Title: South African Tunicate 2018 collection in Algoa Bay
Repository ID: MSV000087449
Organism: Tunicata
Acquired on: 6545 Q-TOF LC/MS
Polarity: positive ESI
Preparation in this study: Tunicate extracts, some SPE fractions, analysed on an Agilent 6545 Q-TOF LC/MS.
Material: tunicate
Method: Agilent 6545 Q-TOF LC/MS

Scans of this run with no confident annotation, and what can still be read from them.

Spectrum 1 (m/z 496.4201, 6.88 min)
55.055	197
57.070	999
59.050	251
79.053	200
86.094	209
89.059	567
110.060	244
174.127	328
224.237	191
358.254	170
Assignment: Tentative composition C26H58NO7+. Estimated probability 0.60.
Peak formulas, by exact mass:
224.237 = C15H30N+
174.127 = C12H16N+
59.050 = C3H7O+
57.070 = C4H9+
55.055 = C4H7+

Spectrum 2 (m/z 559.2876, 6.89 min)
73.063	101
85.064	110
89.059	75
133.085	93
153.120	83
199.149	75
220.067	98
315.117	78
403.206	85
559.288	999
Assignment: Fragments with one fitting formula: 89.059 C4H9O2+. Possible markers: 89.059 (polyethylene glycol unit).

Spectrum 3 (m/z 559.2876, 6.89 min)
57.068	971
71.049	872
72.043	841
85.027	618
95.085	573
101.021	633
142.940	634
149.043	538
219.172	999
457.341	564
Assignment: Tentative composition C29H44NaO9+.

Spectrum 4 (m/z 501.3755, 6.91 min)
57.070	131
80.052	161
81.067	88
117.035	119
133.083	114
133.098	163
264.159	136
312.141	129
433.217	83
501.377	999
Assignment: Tentative composition C26H54NaO7+. Another ion of the same compound would help confirm this.

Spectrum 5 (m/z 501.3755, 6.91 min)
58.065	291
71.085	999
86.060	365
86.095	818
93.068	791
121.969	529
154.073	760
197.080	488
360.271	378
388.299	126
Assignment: Fragments with one fitting formula: 86.060 C4H8NO+, 71.085 C5H11+, 58.065 C3H8N+.

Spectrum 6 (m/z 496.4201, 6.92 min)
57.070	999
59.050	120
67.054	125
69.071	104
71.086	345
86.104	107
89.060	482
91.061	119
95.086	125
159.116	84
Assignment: Tentative composition C26H58NO7+. Estimated probability 0.57.
Possible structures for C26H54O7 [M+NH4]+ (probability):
38% 3,6,9,12,15,18-Hexaoxadotriacontan-1-ol, CCCCCCCCCCCCCCOCCOCCOCCOCCOCCOCCO
62% not listed
Peak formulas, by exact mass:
159.116 = C12H15+
95.086 = C7H11+
71.086 = C5H11+
69.071 = C5H9+
67.054 = C5H7+
59.050 = C3H7O+
57.070 = C4H9+

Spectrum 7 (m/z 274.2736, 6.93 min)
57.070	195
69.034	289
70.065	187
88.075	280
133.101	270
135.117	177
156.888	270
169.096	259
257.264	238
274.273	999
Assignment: Tentatively Lauryldiethanolamine, CCCCCCCCCCCCN(CCO)CCO or a related isomer (C16H35NO2, [M+H]+).

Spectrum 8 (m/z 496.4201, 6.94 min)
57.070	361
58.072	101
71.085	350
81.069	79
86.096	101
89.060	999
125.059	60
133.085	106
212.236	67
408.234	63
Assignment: Likely formula C26H54O7 ([M+NH4]+, ion C26H58NO7+). Likely class: Organooxygen compounds. Estimated probability 0.74.
Possible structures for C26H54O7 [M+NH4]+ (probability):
38% 3,6,9,12,15,18-Hexaoxadotriacontan-1-ol, CCCCCCCCCCCCCCOCCOCCOCCOCCOCCOCCO
9% CCCCCCCCCCOCCOCCOCCOCCOCCOCCOCCCC
4% CCCCCCCCOCCOCCOCCOCCOCCOCCOCCCCCC
4% CCCCCCCOCCOCCOCCOCCOCCOCCOCCCCCCC
45% not listed
Peak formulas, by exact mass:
212.236 = C14H30N+
125.059 = C7H9O2+
71.085 = C5H11+
57.070 = C4H9+

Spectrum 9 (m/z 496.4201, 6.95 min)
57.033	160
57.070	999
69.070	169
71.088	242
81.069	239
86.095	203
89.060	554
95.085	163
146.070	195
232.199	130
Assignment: Likely formula C26H54O7 ([M+NH4]+, ion C26H58NO7+). Estimated probability 0.78.
Possible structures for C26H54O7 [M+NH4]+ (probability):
46% 3,6,9,12,15,18-Hexaoxadotriacontan-1-ol, CCCCCCCCCCCCCCOCCOCCOCCOCCOCCOCCO
54% not listed
Peak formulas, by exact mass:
95.085 = C7H11+
69.070 = C5H9+
57.070 = C4H9+
57.033 = C3H5O+

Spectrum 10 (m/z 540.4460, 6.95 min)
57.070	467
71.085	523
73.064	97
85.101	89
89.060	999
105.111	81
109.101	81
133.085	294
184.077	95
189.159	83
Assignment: Tentatively CCCCCCCCCCCCCCOCCOCCOCCOCCOCCOCCOCCO or a related isomer (C28H58O8, [M+NH4]+). Estimated probability 0.52.
Possible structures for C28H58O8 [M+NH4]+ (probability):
30% CCCCCCCCCCCCCCOCCOCCOCCOCCOCCOCCOCCO
70% not listed
Peak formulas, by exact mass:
109.101 = C8H13+
85.101 = C6H13+
73.064 = C4H9O+
71.085 = C5H11+
57.070 = C4H9+

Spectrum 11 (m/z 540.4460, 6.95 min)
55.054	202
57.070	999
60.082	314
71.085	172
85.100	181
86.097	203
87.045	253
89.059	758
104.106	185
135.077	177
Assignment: Tentative composition C28H62NO8+. Estimated probability 0.74.
Peak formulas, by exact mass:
87.045 = C4H7O2+
71.085 = C5H11+
57.070 = C4H9+
55.054 = C4H7+

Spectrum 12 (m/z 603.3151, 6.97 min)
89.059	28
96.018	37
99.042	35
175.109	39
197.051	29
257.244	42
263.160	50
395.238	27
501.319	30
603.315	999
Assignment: Fragments with one fitting formula: 89.059 C4H9O2+. Possible markers: 89.059 (polyethylene glycol unit).

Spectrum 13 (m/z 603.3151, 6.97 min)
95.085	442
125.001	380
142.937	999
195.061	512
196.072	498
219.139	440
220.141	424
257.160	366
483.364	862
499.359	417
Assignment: Fragments with one fitting formula: 95.085 C7H11+.

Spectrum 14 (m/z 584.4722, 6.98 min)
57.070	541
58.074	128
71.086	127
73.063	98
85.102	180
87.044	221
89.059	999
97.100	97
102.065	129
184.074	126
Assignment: Tentatively CCCCCCCCCCCCCCOCCOCCOCCOCCOCCOCCOCCOCCO or a related isomer (C30H62O9, [M+NH4]+). Likely class: Organooxygen compounds. Estimated probability 0.54.
Possible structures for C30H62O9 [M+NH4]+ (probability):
54% CCCCCCCCCCCCCCOCCOCCOCCOCCOCCOCCOCCOCCO
46% not listed
Peak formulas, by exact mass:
89.059 = C4H9O2+
87.044 = C4H7O2+
85.102 = C6H13+
71.086 = C5H11+
57.070 = C4H9+

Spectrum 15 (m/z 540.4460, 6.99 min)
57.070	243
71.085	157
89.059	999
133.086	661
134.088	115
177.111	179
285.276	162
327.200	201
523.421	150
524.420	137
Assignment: Likely formula C28H58O8 ([M+NH4]+, ion C28H62NO8+). Likely class: Organooxygen compounds. Estimated probability 0.78.
Possible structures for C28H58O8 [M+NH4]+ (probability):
38% CCCCCCCCCCCCCCOCCOCCOCCOCCOCCOCCOCCO
13% CCCCCCCCOCCOCCOCCOCCOCCOCCOCCOCCCCCC
49% not listed
Peak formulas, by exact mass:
523.421 = C28H59O8+ (loss of NH3)
327.200 = C14H31O8+
71.085 = C5H11+
57.070 = C4H9+

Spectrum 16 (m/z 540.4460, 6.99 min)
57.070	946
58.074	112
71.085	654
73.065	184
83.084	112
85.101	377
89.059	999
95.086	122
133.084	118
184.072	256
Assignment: Tentatively CCCCCCCCCCCCCCOCCOCCOCCOCCOCCOCCOCCO or a related isomer (C28H58O8, [M+NH4]+). Likely class: Organooxygen compounds. Estimated probability 0.69.
Possible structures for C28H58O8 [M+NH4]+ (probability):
69% CCCCCCCCCCCCCCOCCOCCOCCOCCOCCOCCOCCO
31% not listed
Peak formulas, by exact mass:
95.086 = C7H11+
85.101 = C6H13+
73.065 = C4H9O+
71.085 = C5H11+
57.070 = C4H9+

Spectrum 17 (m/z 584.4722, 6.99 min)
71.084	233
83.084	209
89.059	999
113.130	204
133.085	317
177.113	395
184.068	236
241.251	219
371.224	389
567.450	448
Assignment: Likely formula C30H62O9 ([M+NH4]+, ion C30H66NO9+).

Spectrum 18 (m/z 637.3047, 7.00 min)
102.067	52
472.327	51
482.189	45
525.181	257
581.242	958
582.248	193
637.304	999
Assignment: Tentative composition C23H46N6NaO13+. A better scan would help confirm this.

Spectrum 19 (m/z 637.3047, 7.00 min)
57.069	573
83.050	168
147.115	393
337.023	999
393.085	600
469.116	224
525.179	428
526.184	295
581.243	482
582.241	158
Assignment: Likely formula C33H50O8P2 ([M+H]+, ion C33H51O8P2+). Estimated probability 0.75.
Possible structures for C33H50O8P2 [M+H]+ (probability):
48% CC(C)(C)c1ccc(OP2(=O)OCC3(CO2)COP(=O)(Oc2ccc(C(C)(C)C)cc2C(C)(C)C)OC3)c(C(C)(C)C)c1
52% not listed
Peak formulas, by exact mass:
581.243 = C29H43O8P2+ (loss of C4H8)
525.179 = C25H35O8P2+ (loss of C8H16)
469.116 = C21H27O8P2+ (loss of C12H24)
393.085 = C15H23O8P2+
337.023 = C11H15O8P2+
83.050 = C5H7O+
57.069 = C4H9+

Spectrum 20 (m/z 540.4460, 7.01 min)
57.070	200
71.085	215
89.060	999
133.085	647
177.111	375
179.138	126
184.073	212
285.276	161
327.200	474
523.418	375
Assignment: Likely formula C28H58O8 ([M+NH4]+, ion C28H62NO8+). Likely class: Organooxygen compounds. Estimated probability 0.74.
Possible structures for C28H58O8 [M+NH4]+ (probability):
38% CCCCCCCCCCCCCCOCCOCCOCCOCCOCCOCCOCCO
11% CCCCCCCOCCOCCOCCOCCOCCOCCOCCOCCCCCCC
51% not listed
Peak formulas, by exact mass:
523.418 = C28H59O8+ (loss of NH3)
327.200 = C14H31O8+
184.073 = C9H12O4+•
71.085 = C5H11+
57.070 = C4H9+

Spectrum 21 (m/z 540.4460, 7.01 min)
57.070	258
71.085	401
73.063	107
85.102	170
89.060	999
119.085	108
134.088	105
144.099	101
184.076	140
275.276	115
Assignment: Likely formula C28H58O8 ([M+NH4]+, ion C28H62NO8+). Likely class: Organooxygen compounds. Estimated probability 0.74.
Possible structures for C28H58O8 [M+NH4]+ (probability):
38% CCCCCCCCCCCCCCOCCOCCOCCOCCOCCOCCOCCO
5% CCCCCCCOCCOCCOCCOCCOCCOCCOCCOCCCCCCC
5% CCCCCCCCOCCOCCOCCOCCOCCOCCOCCOCCCCCC
52% not listed
Peak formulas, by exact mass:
119.085 = C9H11+
85.102 = C6H13+
71.085 = C5H11+
57.070 = C4H9+

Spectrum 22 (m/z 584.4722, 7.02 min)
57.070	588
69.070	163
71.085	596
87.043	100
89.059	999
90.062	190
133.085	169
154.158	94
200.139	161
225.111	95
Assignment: Likely formula C30H62O9 ([M+NH4]+, ion C30H66NO9+). Likely class: Organooxygen compounds. Estimated probability 0.74.
Possible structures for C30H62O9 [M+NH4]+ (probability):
45% CCCCCCCCCCCCCCOCCOCCOCCOCCOCCOCCOCCOCCO
5% CCCCCCCCOCCOCCOCCOCCOCCOCCOCCOCCOCCCCCC
4% CCCCCCCOCCOCCOCCOCCOCCOCCOCCOCCOCCCCCCC
3% CCCCCCCCCCOCCOCCOCCOCCOCCOCCOCCOCCOCCCC
43% not listed
Peak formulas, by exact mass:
225.111 = C12H17O4+
133.085 = C6H13O3+
89.059 = C4H9O2+
71.085 = C5H11+
69.070 = C5H9+
57.070 = C4H9+

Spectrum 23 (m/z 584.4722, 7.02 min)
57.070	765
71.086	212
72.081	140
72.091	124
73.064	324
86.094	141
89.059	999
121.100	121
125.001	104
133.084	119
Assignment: Tentatively CCCCCCCCCCCCCCOCCOCCOCCOCCOCCOCCOCCOCCO or a related isomer (C30H62O9, [M+NH4]+). Likely class: Organooxygen compounds. Estimated probability 0.57.
Possible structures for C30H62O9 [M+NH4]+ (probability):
57% CCCCCCCCCCCCCCOCCOCCOCCOCCOCCOCCOCCOCCO
43% not listed
Peak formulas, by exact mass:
89.059 = C4H9O2+
73.064 = C4H9O+
71.086 = C5H11+
57.070 = C4H9+

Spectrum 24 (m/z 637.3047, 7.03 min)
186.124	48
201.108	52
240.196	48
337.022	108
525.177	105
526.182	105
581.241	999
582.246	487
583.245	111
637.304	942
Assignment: Tentative composition C23H46N6NaO13+. A better scan would help confirm this. Estimated probability 0.74.
Peak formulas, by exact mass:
637.304 = C23H46N6NaO13+ precursor
581.241 = C19H38N6NaO13+ (loss of C4H8)
525.177 = C15H30N6NaO13+ (loss of C8H16)
240.196 = C14H26NO2+

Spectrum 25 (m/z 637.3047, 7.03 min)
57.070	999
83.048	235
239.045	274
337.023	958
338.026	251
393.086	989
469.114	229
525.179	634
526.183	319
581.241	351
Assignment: Tentative composition C33H51O8P2+. Estimated probability 0.80.
Peak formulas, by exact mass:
581.241 = C29H43O8P2+ (loss of C4H8)
525.179 = C25H35O8P2+ (loss of C8H16)
393.086 = C15H23O8P2+
337.023 = C11H15O8P2+
239.045 = C4H17O7P2+
83.048 = C5H7O+
57.070 = C4H9+

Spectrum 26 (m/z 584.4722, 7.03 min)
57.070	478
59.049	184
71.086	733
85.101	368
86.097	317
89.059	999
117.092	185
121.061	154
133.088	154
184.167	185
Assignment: Tentative composition C30H66NO9+. Likely class: Organooxygen compounds. Estimated probability 0.74.
Peak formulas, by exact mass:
117.092 = C6H13O2+
89.059 = C4H9O2+
85.101 = C6H13+
71.086 = C5H11+
59.049 = C3H7O+
57.070 = C4H9+

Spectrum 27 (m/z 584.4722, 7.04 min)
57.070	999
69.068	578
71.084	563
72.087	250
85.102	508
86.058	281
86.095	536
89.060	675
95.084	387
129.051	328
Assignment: Likely formula C30H62O9 ([M+NH4]+, ion C30H66NO9+).

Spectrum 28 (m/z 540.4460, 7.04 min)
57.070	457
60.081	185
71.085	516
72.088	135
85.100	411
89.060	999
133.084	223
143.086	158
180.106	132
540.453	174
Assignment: Likely formula C28H58O8 ([M+NH4]+, ion C28H62NO8+). Likely class: Organooxygen compounds. Estimated probability 0.74.
Possible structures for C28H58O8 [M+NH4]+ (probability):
45% CCCCCCCCCCCCCCOCCOCCOCCOCCOCCOCCOCCO
8% CCCCCCCCCCOCCOCCOCCOCCOCCOCCOCCOCCCC
47% not listed
Peak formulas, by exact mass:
540.453 = C28H62NO8+ precursor
143.086 = C11H11+
85.100 = C6H13+
71.085 = C5H11+
57.070 = C4H9+

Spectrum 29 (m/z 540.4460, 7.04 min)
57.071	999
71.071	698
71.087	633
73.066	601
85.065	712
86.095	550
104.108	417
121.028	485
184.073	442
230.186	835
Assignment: Fragments with one fitting formula: 73.066 C4H9O+, 57.071 C4H9+.

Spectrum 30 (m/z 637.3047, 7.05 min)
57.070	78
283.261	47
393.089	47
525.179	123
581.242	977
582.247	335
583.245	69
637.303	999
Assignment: Tentative composition C23H46N6NaO13+. A better scan would help confirm this. Estimated probability 0.78.
Peak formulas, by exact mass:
637.303 = C23H46N6NaO13+ precursor
581.242 = C19H38N6NaO13+ (loss of C4H8)
283.261 = C14H31N6+
57.070 = C4H9+

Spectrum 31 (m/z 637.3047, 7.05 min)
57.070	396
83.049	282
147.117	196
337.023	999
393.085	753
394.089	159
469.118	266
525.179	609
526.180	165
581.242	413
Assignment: Tentative composition C33H51O8P2+. Estimated probability 0.58.
Peak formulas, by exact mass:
581.242 = C29H43O8P2+ (loss of C4H8)
525.179 = C25H35O8P2+ (loss of C8H16)
469.118 = C21H27O8P2+ (loss of C12H24)
393.085 = C15H23O8P2+
337.023 = C11H15O8P2+
147.117 = C11H15+
83.049 = C5H7O+
57.070 = C4H9+

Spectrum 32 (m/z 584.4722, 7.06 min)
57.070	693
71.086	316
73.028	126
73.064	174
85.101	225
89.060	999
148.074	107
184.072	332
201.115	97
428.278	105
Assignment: Fragments with one fitting formula: 89.060 C4H9O2+, 85.101 C6H13+, 73.028 C3H5O2+, 71.086 C5H11+, 57.070 C4H9+. Possible markers: 89.060 (polyethylene glycol unit).

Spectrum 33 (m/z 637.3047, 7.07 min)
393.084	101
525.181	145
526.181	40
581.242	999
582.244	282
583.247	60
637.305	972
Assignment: Tentative composition C23H46N6NaO13+. A better scan would help confirm this.

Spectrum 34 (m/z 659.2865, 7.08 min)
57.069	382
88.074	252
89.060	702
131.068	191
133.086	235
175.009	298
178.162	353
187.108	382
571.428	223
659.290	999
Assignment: Likely formula C33H50O8P2 ([M+Na]+, ion C33H50NaO8P2+). Another ion of the same compound would help confirm this. Estimated probability 0.70.
Peak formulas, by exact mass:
659.290 = C33H50NaO8P2+ precursor
187.108 = C11H16NaO+
57.069 = C4H9+
